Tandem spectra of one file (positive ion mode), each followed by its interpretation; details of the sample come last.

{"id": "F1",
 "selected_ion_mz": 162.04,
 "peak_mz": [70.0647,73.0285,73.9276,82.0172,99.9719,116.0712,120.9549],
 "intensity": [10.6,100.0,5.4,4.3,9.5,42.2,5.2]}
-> No confident match or formula. tR 10.3 min.

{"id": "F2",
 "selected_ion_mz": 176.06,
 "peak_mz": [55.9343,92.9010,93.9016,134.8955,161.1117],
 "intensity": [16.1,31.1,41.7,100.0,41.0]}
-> Likely inorganic or metal-containing ion. This scan alone may not settle the call. (p = 0.78). tR 10.3 min.

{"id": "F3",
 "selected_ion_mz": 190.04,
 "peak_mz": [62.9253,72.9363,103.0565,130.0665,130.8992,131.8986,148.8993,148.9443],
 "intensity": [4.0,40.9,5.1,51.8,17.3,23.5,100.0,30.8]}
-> Likely inorganic or metal-containing ion. This scan alone may not settle the call. (p = 0.78). tR 10.3 min.

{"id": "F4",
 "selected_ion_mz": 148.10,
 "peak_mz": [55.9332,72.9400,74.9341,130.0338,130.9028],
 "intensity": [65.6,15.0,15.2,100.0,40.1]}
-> Likely inorganic or metal-containing ion. This scan alone may not settle the call. (p = 0.76). tR 10.3 min.

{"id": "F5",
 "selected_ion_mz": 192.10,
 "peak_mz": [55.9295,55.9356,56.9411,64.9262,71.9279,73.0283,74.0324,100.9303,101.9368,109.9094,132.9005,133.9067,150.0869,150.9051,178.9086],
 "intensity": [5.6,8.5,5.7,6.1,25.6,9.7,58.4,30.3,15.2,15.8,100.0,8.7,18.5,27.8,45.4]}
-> Likely inorganic or metal-containing ion. This scan alone may not settle the call. (p = 0.78). tR 10.4 min.

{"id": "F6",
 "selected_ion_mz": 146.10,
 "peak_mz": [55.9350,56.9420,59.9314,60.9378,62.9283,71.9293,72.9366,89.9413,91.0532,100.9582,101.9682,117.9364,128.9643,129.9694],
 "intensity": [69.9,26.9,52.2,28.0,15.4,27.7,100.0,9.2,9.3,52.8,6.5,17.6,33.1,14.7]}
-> Likely inorganic or metal-containing ion. (p = 0.80). tR 10.4 min.

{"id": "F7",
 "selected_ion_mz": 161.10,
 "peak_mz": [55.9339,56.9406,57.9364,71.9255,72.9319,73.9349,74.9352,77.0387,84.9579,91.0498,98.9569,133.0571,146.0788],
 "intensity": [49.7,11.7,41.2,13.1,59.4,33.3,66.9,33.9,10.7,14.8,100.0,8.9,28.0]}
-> Likely inorganic or metal-containing ion. This scan alone may not settle the call. (p = 0.78). tR 10.4 min.

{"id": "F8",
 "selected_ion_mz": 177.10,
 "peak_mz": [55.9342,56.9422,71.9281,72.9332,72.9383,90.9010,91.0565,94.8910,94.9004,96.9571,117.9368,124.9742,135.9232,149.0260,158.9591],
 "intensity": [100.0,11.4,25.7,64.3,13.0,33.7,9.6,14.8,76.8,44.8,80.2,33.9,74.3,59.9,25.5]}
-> Likely inorganic or metal-containing ion. This scan alone may not settle the call. (p = 0.78) The spectrum may be mixed. tR 10.4 min.

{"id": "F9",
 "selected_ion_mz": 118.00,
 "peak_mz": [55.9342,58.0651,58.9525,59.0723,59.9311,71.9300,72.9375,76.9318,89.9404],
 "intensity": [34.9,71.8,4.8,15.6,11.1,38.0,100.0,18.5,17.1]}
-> Likely inorganic or metal-containing ion. (p = 0.80). tR 10.4 min.

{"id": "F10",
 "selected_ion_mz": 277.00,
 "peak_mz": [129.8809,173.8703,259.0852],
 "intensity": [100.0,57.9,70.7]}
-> Likely inorganic or metal-containing ion. This scan alone may not settle the call. (p = 0.78). tR 10.4 min.

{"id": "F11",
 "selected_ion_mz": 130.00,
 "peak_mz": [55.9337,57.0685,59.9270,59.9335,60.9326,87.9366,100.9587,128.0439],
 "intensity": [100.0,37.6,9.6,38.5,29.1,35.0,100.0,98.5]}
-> Likely inorganic or metal-containing ion. This scan alone may not settle the call. (p = 0.78). tR 10.4 min.

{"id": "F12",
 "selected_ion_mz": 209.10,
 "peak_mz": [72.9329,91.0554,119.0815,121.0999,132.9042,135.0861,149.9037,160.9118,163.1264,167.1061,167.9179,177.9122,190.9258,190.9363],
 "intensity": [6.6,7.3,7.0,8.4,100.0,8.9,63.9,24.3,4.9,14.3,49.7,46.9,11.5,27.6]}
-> Likely inorganic or metal-containing ion. (p = 0.80). tR 10.4 min.

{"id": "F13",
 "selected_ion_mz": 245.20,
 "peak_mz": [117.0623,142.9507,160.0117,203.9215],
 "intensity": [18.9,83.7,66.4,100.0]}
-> Likely inorganic or metal-containing ion. This scan alone may not settle the call. (p = 0.78). tR 10.4 min.

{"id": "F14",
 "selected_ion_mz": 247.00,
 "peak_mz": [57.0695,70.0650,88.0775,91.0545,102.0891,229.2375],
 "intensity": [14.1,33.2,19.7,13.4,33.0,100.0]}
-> Unknown. tR 10.4 min.

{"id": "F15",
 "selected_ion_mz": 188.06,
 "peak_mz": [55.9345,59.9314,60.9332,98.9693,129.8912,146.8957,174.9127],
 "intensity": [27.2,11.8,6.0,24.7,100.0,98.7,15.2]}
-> Likely inorganic or metal-containing ion. (p = 0.80). tR 10.4 min.

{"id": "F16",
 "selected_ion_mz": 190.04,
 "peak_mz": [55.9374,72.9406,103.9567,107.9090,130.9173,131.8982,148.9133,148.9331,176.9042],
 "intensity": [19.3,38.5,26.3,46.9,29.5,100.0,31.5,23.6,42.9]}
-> Likely inorganic or metal-containing ion. This scan alone may not settle the call. (p = 0.78). tR 10.4 min.

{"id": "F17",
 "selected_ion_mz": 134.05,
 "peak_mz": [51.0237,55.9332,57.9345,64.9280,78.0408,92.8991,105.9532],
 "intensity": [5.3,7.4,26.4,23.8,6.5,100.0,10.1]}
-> Likely inorganic or metal-containing ion. (p = 0.80). tR 10.4 min.

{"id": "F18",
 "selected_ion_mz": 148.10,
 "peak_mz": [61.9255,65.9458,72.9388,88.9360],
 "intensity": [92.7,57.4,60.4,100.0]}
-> Likely inorganic or metal-containing ion. This scan alone may not settle the call. (p = 0.78). tR 10.4 min.

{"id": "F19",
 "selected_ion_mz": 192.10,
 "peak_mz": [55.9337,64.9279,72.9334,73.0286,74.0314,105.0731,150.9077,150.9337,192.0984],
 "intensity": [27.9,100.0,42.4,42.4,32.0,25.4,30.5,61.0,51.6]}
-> Likely inorganic or metal-containing ion. This scan alone may not settle the call. (p = 0.78). tR 10.4 min.

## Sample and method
Sample origin: Mus musculus
MS platform: ABI Sciex 5600 TripleTOF
Study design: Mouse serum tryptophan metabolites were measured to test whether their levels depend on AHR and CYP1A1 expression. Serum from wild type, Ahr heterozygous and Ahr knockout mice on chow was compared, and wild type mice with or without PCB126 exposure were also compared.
Genotype: wild type
Material: serum
Treatment: PCB126
Run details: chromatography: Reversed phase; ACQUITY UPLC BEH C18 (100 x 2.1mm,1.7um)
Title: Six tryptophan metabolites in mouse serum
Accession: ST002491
